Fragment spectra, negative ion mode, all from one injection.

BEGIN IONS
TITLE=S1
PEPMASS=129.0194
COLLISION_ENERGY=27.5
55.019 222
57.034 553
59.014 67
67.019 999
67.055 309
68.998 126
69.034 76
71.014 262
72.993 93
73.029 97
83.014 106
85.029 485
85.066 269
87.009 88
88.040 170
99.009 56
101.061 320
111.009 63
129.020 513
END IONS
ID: Best ion formula, uncertain: C5H5O4-. The call may need more than this one scan. Estimated probability 0.84.
Peaks: 55.019: C3H3O- (loss of C2H2O3) | 57.034: C3H5O- (loss of C2O3) | 59.014: C2H3O2- (loss of C3H2O2) | 67.019: C4H3O- (loss of CH2O3) | 68.998: C3HO2- (loss of C2H4O2) | 71.014: C3H3O2- (loss of C2H2O2) | 72.993: C2HO3- (loss of C3H4O) | 73.029: C3H5O2- (loss of C2O2) | 83.014: C4H3O2- (loss of CH2O2) | 85.029: C4H5O2- (loss of CO2) | 87.009: C3H3O3- (loss of C2H2O) | 99.009: C4H3O3- (loss of CH2O) | 111.009: C5H3O3- (loss of H2O) | 129.020: C5H5O4- precursor

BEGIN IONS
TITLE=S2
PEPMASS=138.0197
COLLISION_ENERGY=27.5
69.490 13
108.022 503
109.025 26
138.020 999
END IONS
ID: Likely formula C6H5NO3 ([M-H]-, ion C6H4NO3-).

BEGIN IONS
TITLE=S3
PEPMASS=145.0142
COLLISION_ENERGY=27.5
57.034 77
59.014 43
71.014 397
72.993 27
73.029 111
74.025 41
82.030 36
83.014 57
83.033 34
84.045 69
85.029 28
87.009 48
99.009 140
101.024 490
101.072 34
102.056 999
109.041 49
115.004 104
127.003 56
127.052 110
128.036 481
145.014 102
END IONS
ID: Composition C5H5O5-; not identified further. Much of the strong signal is not assigned to this ion.

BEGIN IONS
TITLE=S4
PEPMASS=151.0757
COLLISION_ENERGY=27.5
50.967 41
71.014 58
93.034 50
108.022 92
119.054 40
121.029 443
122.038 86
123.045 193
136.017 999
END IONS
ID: Mass differences fit C2H4 to 123.045. Low-mass fragments fit 123.045 C7H7O2-, 121.029 C7H5O2-, 71.014 C3H3O2-. No confident formula. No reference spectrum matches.

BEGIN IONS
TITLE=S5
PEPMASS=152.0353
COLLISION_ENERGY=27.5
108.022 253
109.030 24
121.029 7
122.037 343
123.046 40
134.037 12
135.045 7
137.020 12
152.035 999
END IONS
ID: Likely formula C7H7NO3 ([M-H]-, ion C7H6NO3-).

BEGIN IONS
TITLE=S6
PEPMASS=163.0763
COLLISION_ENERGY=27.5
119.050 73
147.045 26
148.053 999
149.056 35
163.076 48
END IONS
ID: Likely formula C10H12O2 ([M-H]-, ion C10H11O2-). Likely class: Phenols. Estimated probability 0.99.
Ranked candidates for C10H12O2 [M-H]-: Isoeugenol, CC=Cc1ccc(O)c(OC)c1: 0.24 | Chavibetol, C=CCc1ccc(OC)c(O)c1: 0.11 | o-Eugenol, C=CCc1cccc(OC)c1O: 0.04 | something else: 0.61
Peaks: 119.050: C8H7O- (loss of C2H4O) | 148.053: C9H8O2-• | 163.076: C10H11O2- precursor

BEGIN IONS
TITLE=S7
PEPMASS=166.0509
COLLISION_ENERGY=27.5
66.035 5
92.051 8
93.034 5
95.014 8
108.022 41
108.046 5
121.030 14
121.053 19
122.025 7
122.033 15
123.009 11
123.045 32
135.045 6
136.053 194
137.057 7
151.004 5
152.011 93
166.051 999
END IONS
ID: Likely formula C8H9NO3 ([M-H]-, ion C8H8NO3-).

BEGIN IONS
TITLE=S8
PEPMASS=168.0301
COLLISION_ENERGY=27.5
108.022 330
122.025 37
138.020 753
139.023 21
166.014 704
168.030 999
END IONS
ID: [M-H]- of C7H7NO4; best candidate, uncertain: 2-(hydroxymethyl)-4-nitrophenol, O=[N+]([O-])c1ccc(O)c(CO)c1. Estimated probability 0.54.
Ranked candidates for C7H7NO4 [M-H]-: 2-(hydroxymethyl)-4-nitrophenol, O=[N+]([O-])c1ccc(O)c(CO)c1: 0.54 | something else: 0.46
Peaks: 108.022: C6H4O2-• | 122.025: C6H4NO2- (loss of CH2O2) | 138.020: C6H4NO3- (loss of CH2O) | 168.030: C7H6NO4- precursor

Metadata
Source given for the study: Forsythia viridissima
MS platform: Q Exactive
Data set: Reference metabolome of Forsythia viridissima, several tissues, redundant spectra removed
